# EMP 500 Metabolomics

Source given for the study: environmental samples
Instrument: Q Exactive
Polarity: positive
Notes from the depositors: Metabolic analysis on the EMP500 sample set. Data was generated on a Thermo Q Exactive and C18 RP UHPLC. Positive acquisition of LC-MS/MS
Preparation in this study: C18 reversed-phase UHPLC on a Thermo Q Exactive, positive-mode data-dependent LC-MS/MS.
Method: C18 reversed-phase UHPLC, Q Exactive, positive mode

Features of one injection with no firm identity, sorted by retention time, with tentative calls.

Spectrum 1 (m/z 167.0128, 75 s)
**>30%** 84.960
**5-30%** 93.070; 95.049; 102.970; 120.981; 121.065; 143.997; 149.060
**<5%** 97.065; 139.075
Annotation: Reads as calcium adduct ion (CaC5H7N2O2+). (p = 0.76)

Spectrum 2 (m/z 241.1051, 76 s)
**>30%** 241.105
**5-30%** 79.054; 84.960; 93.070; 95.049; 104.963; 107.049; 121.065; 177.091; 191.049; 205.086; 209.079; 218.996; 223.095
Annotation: Precursor loses H2O to 223.095, CH4O to 209.079. Low-mass fragments fit 93.070 C7H9+, 79.054 C6H7+.

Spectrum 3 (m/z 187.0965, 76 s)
**>30%** 55.935; 57.034 [C3H5O+ (C6H10O3 lost)]; 67.055 [C5H7+ (C4H8O4 lost)]; 81.070 [C6H9+ (C3H6O4 lost)]; 90.948; 99.080 [C6H11O+ (C3H4O3 lost)]; 105.935; 109.065 [C7H9O+ (C2H6O3 lost)]; 123.945; 127.075 [C7H11O2+ (C2H4O2 lost)]; 128.951; 163.940; 181.951
**5-30%** 146.961
Annotation: Ion C9H15O4+, likely [M+H]+ of C9H14O4; structure open. (p = 0.88)

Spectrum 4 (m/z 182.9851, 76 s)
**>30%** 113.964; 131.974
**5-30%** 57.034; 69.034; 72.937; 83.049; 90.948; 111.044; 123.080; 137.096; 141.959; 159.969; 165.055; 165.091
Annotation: Reads as iron adduct ion (FeC5H7N2O2+). A better scan would help confirm this. (p = 0.92)

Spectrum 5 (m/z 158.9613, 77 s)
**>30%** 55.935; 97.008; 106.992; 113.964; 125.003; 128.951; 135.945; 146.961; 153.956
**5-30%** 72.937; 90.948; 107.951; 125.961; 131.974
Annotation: Reads as inorganic or metal-containing ion. (p = 0.80)

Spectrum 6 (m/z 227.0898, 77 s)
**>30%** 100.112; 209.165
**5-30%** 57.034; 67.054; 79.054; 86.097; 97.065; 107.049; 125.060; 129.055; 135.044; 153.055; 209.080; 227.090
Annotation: Tentative composition C11H15O5+. A better scan would help confirm this. Much of the strong signal is not assigned to this ion.

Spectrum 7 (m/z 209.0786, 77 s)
**>30%** 96.044; 209.079 [precursor]
**5-30%** 57.034 [C3H5O+ (C6H9NaO3 lost)]; 84.960; 95.049 [C6H7O+ (C3H7NaO3 lost)]; 107.049 [C7H7O+ (C2H7NaO3 lost)]; 109.065 [C7H9O+ (C2H5NaO3 lost)]; 121.065 [C8H9O+ (CH5NaO3 lost)]; 135.080 [C9H11O+ (H3NaO3 lost)]; 149.060 [C9H9O2+ (H5NaO2 lost)]; 149.096; 150.066; 163.076; 163.112
Annotation: Tentative composition C9H14NaO4+. This ion alone may not settle the call. (p = 0.86)

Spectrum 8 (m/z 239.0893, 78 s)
**>30%** 89.060 [C4H9O2+ (C6H7NaO3 lost)]; 239.089 [precursor]
**5-30%** 81.070 [C6H9+ (C4H7NaO5 lost)]; 133.086 [C6H13O3+ (C4H3NaO2 lost)]; 165.091 [C10H13O2+ (H3NaO3 lost)]; 221.080 [C10H14NaO4+ (H2O lost)]
**<5%** 84.960; 95.049 [C6H7O+ (C4H9NaO4 lost)]; 109.065 [C7H9O+ (C3H7NaO4 lost)]; 147.081 [C10H11O+ (H5NaO4 lost)]; 161.060 [C10H9O2+ (H7NaO3 lost)]; 175.076; 179.070 [C10H11O3+ (H5NaO2 lost)]; 193.086
Annotation: Ion C10H16NaO5+, likely [M+Na]+ of C10H16O5; structure open. A better scan would help confirm this. (p = 0.85)

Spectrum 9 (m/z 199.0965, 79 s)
**>30%** 57.034 [C3H5O+ (C7H10O3 lost)]; 79.054 [C6H7+ (C4H8O4 lost)]; 83.049 [C5H7O+ (C5H8O3 lost)]; 95.049 [C6H7O+ (C4H8O3 lost)]; 97.065 [C6H9O+ (C4H6O3 lost)]; 128.951; 129.055 [C6H9O3+ (C4H6O lost)]
**5-30%** 55.018 [C3H3O+ (C7H12O3 lost)]; 69.070 [C5H9+ (C5H6O4 lost)]; 74.097; 107.049 [C7H7O+ (C3H8O3 lost)]; 125.060 [C7H9O2+ (C3H6O2 lost)]; 146.961; 199.097 [precursor]
Annotation: Ion C10H15O4+, likely [M+H]+ of C10H14O4; structure open. (p = 0.81)

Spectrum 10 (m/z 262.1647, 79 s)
**>30%** 70.065; 135.044 [C8H7O2+ (C4H17NO3 lost)]; 227.092
**5-30%** 67.055 [C5H7+ (C7H17NO5 lost)]; 79.055 [C6H7+ (C6H17NO5 lost)]; 97.065 [C6H9O+ (C6H15NO4 lost)]; 107.049 [C7H7O+ (C5H17NO4 lost)]; 109.065 [C7H9O+ (C5H15NO4 lost)]; 111.044 [C6H7O2+ (C6H17NO3 lost)]; 125.060 [C7H9O2+ (C5H15NO3 lost)]; 153.055; 171.065; 240.018; 258.030
Annotation: Ion formula C12H24NO5+; adduct and structure open. A better scan would help confirm this. (p = 0.95)

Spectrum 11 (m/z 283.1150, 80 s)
**>30%** 283.115 [precursor]
**5-30%** 89.060 [C4H9O2+ (C8H11NaO4 lost)]; 133.086 [C6H13O3+ (C6H7NaO3 lost)]; 240.159; 265.104 [C12H18NaO5+ (H2O lost)]
**<5%** 57.034 [C3H5O+]; 81.070 [C6H9+]; 95.049 [C6H7O+ (C6H13NaO5 lost)]; 109.065 [C7H9O+ (C5H11NaO5 lost)]; 151.075 [C9H11O2+ (C3H9NaO4 lost)]; 163.075 [C10H11O2+ (C2H9NaO4 lost)]; 186.968; 194.118; 212.128
Annotation: Tentative composition C12H20NaO6+. (p = 0.83)

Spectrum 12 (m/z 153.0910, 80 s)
**>30%** 57.034 [C3H5O+ (C6H8O lost)]; 67.055 [C5H7+ (C4H6O2 lost)]; 79.054 [C6H7+ (C3H6O2 lost)]; 81.034 [C5H5O+ (C4H8O lost)]; 93.070 [C7H9+ (C2H4O2 lost)]; 95.049 [C6H7O+ (C3H6O lost)]; 98.060; 107.049 [C7H7O+ (C2H6O lost)]; 107.086 [C8H11+ (CH2O2 lost)]; 109.065 [C7H9O+ (C2H4O lost)]; 111.044 [C6H7O2+ (C3H6 lost)]; 125.060 [C7H9O2+ (C2H4 lost)]; 135.081 [C9H11O+ (H2O lost)]; 153.091 [precursor]
Annotation: Ion formula C9H13O2+; adduct and structure open. (p = 1.00).
Possible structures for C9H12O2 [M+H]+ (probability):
2-Propenyl 2,4-hexadienoate, C=CCOC(=O)C=CC=CC (0.08)
[(2Z,4Z)-hepta-2,4,6-trienyl] acetate, C=CC=CC=CCOC(C)=O (0.04)
other (0.88)

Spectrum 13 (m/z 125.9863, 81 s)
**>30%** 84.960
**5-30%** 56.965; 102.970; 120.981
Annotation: Reads as calcium adduct ion (CaC3H4NO2+). (p = 0.65)

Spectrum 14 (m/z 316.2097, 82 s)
**>30%** 86.097 [C5H12N+]; 216.123 [C10H18NO4+ (C6H12O lost)]; 316.212 [precursor]
**5-30%** 84.081 [C5H10N+]; 85.065 [C5H9O+]; 102.091 [C5H12NO+]; 115.039 [C5H7O3+]; 123.117 [C9H15+ (C7H15NO5 lost)]; 159.065 [C7H11O4+ (C9H19NO lost)]; 176.092 [C7H14NO4+ (C9H16O lost)]; 199.181; 217.127
**<5%** 99.044 [C5H7O2+]
Annotation: [M+H]+ of C16H29NO5; best candidate, uncertain: COC(=O)CCC(=O)OCCN1C(C)(C)CC(O)CC1(C)C. (p = 0.63).
Possible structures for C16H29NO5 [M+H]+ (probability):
COC(=O)CCC(=O)OCCN1C(C)(C)CC(O)CC1(C)C (0.63)
C=C(CC(=O)OC)OOCCN1C(C)(C)CC(O)CC1(C)C (0.06)
COC(=O)CCC(=O)OCCN1C(C)(C)CCC(O)C1(C)C (0.03)
other (0.28)

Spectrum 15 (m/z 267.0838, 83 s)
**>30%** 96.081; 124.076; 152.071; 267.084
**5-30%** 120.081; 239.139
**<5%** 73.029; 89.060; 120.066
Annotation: Low-mass fragments fit 120.081 C8H10N+, 96.081 C6H10N+. Commonly read as 120.081 (phenylalanine immonium), though other structures fit.

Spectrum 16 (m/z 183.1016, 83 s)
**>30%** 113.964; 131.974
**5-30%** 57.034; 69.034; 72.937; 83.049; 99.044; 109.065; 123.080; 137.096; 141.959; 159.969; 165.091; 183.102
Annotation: Tentative composition C10H15O3+. Much of the strong signal is not assigned to this ion.

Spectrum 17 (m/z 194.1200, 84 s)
**>30%** 135.044 [C8H7O2+ (C3H9N lost)]; 194.118 [precursor]
**5-30%** 58.066 [C3H8N+ (C8H8O2 lost)]; 89.060; 105.070 [C8H9+ (C3H7NO2 lost)]
**<5%** 107.049 [C7H7O+ (C4H9NO lost)]; 170.972
Annotation: Ion C11H16NO2+, likely [M+H]+ of C11H15NO2; structure open. (p = 0.80).
Possible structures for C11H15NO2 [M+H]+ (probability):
Butyl 4-aminobenzoate, CCCCOC(=O)c1ccc(N)cc1 (0.20)
pentyl pyridine-4-carboxylate, CCCCCOC(=O)c1ccncc1 (0.04)
other (0.76)

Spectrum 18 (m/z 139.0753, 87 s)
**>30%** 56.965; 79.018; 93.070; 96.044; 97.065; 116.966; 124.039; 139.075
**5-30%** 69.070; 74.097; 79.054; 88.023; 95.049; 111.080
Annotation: Ion formula C8H11O2+; adduct and structure open. Much of the strong signal is not assigned to this ion.

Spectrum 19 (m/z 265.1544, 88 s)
**>30%** 120.081 [C8H10N+ (C6H11NO3 lost)]
**5-30%** 72.081 [C4H10N+ (C10H11NO3 lost)]; 121.084; 162.091 [C10H12NO+ (C4H9NO2 lost)]; 199.005; 220.134 [C13H18NO2+ (CH3NO lost)]; 265.155 [precursor]
**<5%** 180.994; 219.150 [C13H19N2O+ (CH2O2 lost)]
Annotation: [M+H]+ of C14H20N2O3; probably Phenylalanylvaline, CC(C)C(NC(=O)C(N)Cc1ccccc1)C(=O)O or a near isomer. Class: Carboxylic acids and derivatives. (p = 0.77).
Possible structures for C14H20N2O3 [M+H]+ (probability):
Phenylalanylvaline, CC(C)C(NC(=O)C(N)Cc1ccccc1)C(=O)O (0.77)
other (0.23)

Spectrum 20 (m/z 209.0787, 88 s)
**>30%** 149.060 [C9H9O2+ (H5NaO2 lost)]; 163.112; 209.079 [precursor]
**5-30%** 57.034 [C3H5O+ (C6H9NaO3 lost)]; 84.960; 91.054 [C7H7+ (C2H7NaO4 lost)]; 93.070 [C7H9+ (C2H5NaO4 lost)]; 119.086; 121.065 [C8H9O+ (CH5NaO3 lost)]; 135.080 [C9H11O+ (H3NaO3 lost)]; 145.101; 150.066; 163.076; 191.107
Annotation: Ion C9H14NaO4+, likely [M+Na]+ of C9H14O4; structure open. This ion alone may not settle the call. (p = 0.74)

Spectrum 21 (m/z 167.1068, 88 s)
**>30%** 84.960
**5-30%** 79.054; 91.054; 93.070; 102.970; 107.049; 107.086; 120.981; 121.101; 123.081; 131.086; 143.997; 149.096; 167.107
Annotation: Ion formula C10H15O2+; adduct and structure open. Much of the strong signal is not assigned to this ion.

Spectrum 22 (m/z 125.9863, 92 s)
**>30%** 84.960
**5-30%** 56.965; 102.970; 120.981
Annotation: Reads as calcium adduct ion (CaC3H4NO2+). (p = 0.65)

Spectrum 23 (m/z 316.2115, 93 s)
**>30%** 72.081; 86.097; 171.149; 316.212 [precursor]
**5-30%** 86.060; 116.107; 123.117 [C9H15+ (C7H15NO5 lost)]; 159.066 [C7H11O4+ (C9H19NO lost)]; 176.092 [C7H14NO4+ (C9H16O lost)]; 199.144; 199.181; 216.123 [C10H18NO4+ (C6H12O lost)]; 217.155; 227.176
Annotation: Tentative composition C16H30NO5+. This spectrum alone may not be enough to confirm it. (p = 0.70)

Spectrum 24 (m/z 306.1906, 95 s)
**>30%** 79.054 [C6H7+]; 81.034 [C5H5O+]; 81.070 [C6H9+]; 109.065 [C7H9O+ (C7H19NO5 lost)]; 123.080 [C8H11O+ (C6H17NO5 lost)]; 136.062; 151.076 [C9H11O2+ (C5H17NO4 lost)]; 230.139 [C11H20NO4+ (C3H8O2 lost)]
**5-30%** 85.029 [C4H5O2+]; 87.044 [C4H7O2+]; 167.107 [C10H15O2+ (C4H13NO4 lost)]; 178.073; 220.098; 244.155 [C12H22NO4+ (C2H6O2 lost)]
Annotation: Tentative composition C14H28NO6+. A better scan would help confirm this. (p = 0.79).
Possible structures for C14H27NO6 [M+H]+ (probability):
amiprilose, CN(C)CCCOC1C(C(O)CO)OC2OC(C)(C)OC21 (0.17)
other (0.83)

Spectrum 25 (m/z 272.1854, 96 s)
**>30%** 79.055 [C6H7+ (C8H19NO4 lost)]; 81.070 [C6H9+ (C8H17NO4 lost)]; 84.960; 85.029 [C4H5O2+ (C10H21NO2 lost)]; 95.049 [C6H7O+ (C8H19NO3 lost)]; 95.086 [C7H11+ (C7H15NO4 lost)]; 107.049 [C7H7O+ (C7H19NO3 lost)]; 135.080 [C9H11O+ (C5H15NO3 lost)]; 151.076; 192.911; 226.180 [C13H24NO2+ (CH2O2 lost)]; 227.059; 253.106; 272.185 [precursor]
Annotation: Tentative composition C14H26NO4+. (p = 0.86).
Possible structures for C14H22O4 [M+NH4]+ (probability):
C=C1C(=O)OC(CCCCCCCC)C1C(=O)O (0.07)
[(3S)-4-methylidene-2-octyl-5-oxooxolan-3-yl] formate, C=C1C(=O)OC(CCCCCCCC)C1OC=O (0.03)
other (0.90)

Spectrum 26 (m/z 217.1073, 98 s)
**>30%** 69.070 [C5H9+ (C5H8O5 lost)]; 143.070 [C7H11O3+ (C3H6O2 lost)]; 217.107 [precursor]
**5-30%** 57.034 [C3H5O+ (C7H12O4 lost)]; 73.065 [C4H9O+ (C6H8O4 lost)]; 79.054 [C6H7+ (C4H10O5 lost)]; 86.097; 97.065 [C6H9O+ (C4H8O4 lost)]; 115.075 [C6H11O2+ (C4H6O3 lost)]; 125.060 [C7H9O2+ (C3H8O3 lost)]; 146.118; 161.081 [C7H13O4+ (C3H4O lost)]; 170.154
Annotation: Tentative composition C10H17O5+. (p = 0.59)

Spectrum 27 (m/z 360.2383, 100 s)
**>30%** 86.097 [C5H12N+]; 116.107 [C6H14NO+]; 360.239 [precursor]
**5-30%** 72.081 [C4H10N+]; 73.029 [C3H5O2+]; 76.076 [C3H10NO+]; 81.070 [C6H9+]; 87.044 [C4H7O2+]; 123.117 [C9H15+]; 132.102 [C6H14NO2+]; 183.113; 201.123; 216.124 [C10H18NO4+ (C8H16O2 lost)]; 229.119
Annotation: Tentative composition C18H34NO6+. (p = 0.56)

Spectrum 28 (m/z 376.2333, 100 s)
**>30%** 236.149 [C10H22NO5+ (C8H12O2 lost)]; 358.223 [C18H32NO6+ (H2O lost)]; 376.234 [precursor]
**5-30%** 95.086 [C7H11+]; 144.102 [C7H14NO2+]; 237.153; 340.213 [C18H30NO5+ (2 H2O lost)]
Annotation: A weak lead: LDGTS 8:1;O, C18H33NO7, [M+H]+. (p = 0.65)

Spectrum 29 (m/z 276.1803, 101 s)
**>30%** 74.060 [C3H8NO+]; 79.055 [C6H7+ (C7H19NO5 lost)]; 86.097 [C5H12N+ (C8H14O5 lost)]; 93.070 [C7H9+ (C6H17NO5 lost)]; 121.065 [C8H9O+ (C5H17NO4 lost)]; 132.102 [C6H14NO2+ (C7H12O3 lost)]; 137.060 [C8H9O2+ (C5H17NO3 lost)]; 187.133 [C10H19O3+ (C3H7NO2 lost)]; 241.108; 258.047
**5-30%** 81.070 [C6H9+ (C7H17NO5 lost)]; 107.050 [C7H7O+ (C6H19NO4 lost)]; 109.065 [C7H9O+ (C6H17NO4 lost)]; 111.045 [C6H7O2+ (C7H19NO3 lost)]
Annotation: Tentative composition C13H26NO5+. (p = 0.83)
